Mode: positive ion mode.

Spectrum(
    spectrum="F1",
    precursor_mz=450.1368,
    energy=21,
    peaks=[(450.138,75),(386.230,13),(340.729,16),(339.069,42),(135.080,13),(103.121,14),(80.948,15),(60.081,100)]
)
Ranked ion formulas (unconfirmed): C25H24NO5S+, score 0.19. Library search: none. The spectrum may be mixed. RT = 1.9 min

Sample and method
Organism or sample type: Homo sapiens; human cytomegalovirus
Acquired on: Thermo Orbitrap Exploris 240
Preparation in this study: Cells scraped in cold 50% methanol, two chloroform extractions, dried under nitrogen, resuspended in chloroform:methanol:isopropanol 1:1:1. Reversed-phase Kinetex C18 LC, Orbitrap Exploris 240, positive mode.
This injection: strain: primary human foreskin fibroblasts (HFF); material: cultured primary fibroblast cells; method: positive mode, reversed phase C18; treatment: HCMV infection with vehicle (water); time: 72 hours post infection
Title: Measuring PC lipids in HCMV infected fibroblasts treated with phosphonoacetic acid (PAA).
